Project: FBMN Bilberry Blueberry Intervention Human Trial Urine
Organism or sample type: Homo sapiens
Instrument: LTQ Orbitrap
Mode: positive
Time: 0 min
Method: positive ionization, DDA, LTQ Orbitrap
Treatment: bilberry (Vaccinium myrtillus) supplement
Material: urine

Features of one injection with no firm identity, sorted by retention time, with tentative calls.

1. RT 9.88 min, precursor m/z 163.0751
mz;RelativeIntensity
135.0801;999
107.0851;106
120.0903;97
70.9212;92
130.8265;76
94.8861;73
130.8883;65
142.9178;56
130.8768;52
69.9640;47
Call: Likely formula C10H10O2 ([M+H]+, ion C10H11O2+). (p = 0.82).
Assigned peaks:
- 107.0851 = C8H11+
- 135.0801 = C9H11O+
Chance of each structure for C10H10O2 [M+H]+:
- 3,6-Dimethyl-2(3H)-benzofuranone, Cc1ccc2c(c1)OC(=O)C2C: 29%
- 7-methyl-2,3-dihydro-1-benzofuran-6-carbaldehyde, Cc1c(C=O)ccc2c1OCC2: 6%
- other: 65%

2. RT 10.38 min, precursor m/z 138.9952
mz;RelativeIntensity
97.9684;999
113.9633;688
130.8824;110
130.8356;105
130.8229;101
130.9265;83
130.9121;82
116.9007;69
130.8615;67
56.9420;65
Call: Reads as inorganic or metal-containing ion. (p = 0.65)

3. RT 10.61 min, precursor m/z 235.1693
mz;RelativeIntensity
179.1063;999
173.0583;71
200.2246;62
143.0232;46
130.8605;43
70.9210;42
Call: Ion formula probably C15H23O2+. (p = 0.78).
Assigned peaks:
- 179.1063 = C11H15O2+

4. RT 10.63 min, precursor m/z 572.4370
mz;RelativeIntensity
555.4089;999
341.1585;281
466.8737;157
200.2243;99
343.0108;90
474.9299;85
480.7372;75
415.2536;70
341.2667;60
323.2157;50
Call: Neutral losses: NH3 to 555.4089.

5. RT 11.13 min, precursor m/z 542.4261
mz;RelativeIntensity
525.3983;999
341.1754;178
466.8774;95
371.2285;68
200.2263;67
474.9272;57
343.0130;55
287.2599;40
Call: Neutral losses: NH3 to 525.3983.

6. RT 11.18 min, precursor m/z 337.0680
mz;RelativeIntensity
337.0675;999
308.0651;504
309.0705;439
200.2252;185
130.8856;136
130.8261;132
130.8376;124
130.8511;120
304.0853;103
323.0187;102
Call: Ion formula probably C17H14NaO6+.

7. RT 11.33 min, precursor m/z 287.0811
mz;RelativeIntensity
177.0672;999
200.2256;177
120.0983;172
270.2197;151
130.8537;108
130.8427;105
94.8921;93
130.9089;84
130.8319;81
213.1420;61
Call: [M+H]+ of C9H20O6P2; best candidate, uncertain: CCC1(COP(C)(=O)OC)COP(C)(=O)OC1. A better scan would help confirm this. (p = 0.62).
Assigned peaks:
- 177.0672 = C7H14O3P+
Chance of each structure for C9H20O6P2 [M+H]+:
- CCC1(COP(C)(=O)OC)COP(C)(=O)OC1: 62%
- other: 38%
